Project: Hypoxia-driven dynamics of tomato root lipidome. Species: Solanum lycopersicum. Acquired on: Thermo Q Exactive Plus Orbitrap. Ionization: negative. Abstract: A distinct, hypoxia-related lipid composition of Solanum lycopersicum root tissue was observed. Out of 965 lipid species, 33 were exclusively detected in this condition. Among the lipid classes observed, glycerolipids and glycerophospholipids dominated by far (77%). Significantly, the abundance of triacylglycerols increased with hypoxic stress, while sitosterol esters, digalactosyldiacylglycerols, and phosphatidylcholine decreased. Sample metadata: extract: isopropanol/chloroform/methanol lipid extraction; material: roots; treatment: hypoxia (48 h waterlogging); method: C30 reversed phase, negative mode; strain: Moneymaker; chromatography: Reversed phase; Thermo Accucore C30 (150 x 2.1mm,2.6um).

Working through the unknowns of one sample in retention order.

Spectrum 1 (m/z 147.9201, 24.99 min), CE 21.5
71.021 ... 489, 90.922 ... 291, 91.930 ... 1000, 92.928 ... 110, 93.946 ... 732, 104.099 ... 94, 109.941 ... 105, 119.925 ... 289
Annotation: Reads as inorganic or metal-containing ion. (p = 0.80)

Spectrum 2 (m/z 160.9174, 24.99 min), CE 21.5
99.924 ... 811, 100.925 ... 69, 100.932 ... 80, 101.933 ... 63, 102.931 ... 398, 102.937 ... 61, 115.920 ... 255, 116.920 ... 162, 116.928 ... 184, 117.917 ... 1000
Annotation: Reads as inorganic or metal-containing ion. (p = 0.80) The spectrum may be mixed.

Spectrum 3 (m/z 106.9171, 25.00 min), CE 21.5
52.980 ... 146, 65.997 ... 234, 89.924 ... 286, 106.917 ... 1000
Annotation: Reads as inorganic or metal-containing ion. (p = 0.80)

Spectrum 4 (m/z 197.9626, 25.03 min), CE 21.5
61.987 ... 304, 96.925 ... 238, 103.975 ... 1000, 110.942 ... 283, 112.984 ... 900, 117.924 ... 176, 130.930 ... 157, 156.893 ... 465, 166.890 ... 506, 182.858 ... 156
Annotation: Reads as inorganic or metal-containing ion. (p = 0.65)

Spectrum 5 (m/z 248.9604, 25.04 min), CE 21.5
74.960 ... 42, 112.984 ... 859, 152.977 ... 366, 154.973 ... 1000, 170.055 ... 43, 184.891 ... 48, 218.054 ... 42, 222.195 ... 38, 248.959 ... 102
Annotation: Reads as inorganic or metal-containing ion. (p = 0.80)

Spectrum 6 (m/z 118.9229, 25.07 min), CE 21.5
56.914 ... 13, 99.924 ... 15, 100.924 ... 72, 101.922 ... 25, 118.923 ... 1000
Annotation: Reads as inorganic or metal-containing ion. (p = 0.80) The spectrum may be mixed.

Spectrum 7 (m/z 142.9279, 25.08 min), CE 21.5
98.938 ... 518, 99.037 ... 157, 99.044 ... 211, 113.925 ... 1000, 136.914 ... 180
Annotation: Reads as inorganic or metal-containing ion. (p = 0.65) The spectrum may be mixed.

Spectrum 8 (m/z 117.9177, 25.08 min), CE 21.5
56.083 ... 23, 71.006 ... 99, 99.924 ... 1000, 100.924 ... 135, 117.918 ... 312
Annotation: Reads as inorganic or metal-containing ion. (p = 0.80) The spectrum may be mixed.

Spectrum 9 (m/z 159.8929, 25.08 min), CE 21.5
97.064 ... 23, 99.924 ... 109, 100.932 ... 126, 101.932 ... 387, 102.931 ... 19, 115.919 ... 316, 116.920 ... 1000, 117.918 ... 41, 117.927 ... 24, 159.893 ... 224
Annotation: Reads as inorganic or metal-containing ion. (p = 0.80) The spectrum may be mixed.

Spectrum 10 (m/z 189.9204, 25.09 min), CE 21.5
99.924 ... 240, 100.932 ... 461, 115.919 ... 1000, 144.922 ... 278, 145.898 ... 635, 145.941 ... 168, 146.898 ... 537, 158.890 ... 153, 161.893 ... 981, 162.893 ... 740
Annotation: Reads as inorganic or metal-containing ion. (p = 0.80)

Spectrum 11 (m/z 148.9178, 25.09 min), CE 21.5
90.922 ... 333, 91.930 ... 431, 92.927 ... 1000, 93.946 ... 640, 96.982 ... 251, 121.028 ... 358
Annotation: Reads as inorganic or metal-containing ion. (p = 0.80)

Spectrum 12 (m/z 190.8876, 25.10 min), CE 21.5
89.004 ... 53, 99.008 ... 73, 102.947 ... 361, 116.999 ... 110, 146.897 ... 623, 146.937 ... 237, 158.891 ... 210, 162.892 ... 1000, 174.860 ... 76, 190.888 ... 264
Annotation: Reads as inorganic or metal-containing ion. (p = 0.80) The spectrum may be mixed.

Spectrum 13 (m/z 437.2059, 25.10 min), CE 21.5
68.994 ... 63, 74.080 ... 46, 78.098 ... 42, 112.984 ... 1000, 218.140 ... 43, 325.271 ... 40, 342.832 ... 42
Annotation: Best ion formula, uncertain: C23H30N2NaO5-. Another ion of the same compound would help confirm this.

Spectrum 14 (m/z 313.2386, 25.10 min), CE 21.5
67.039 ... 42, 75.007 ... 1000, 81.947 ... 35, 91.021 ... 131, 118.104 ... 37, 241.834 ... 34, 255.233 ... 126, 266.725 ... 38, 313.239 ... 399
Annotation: Likely formula C18H34O4 ([M-H]-, ion C18H33O4-).

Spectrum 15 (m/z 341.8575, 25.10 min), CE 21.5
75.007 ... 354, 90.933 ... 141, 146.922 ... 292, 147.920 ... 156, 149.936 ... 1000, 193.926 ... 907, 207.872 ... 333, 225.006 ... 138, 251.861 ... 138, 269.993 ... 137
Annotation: Reads as inorganic or metal-containing ion. (p = 0.80)
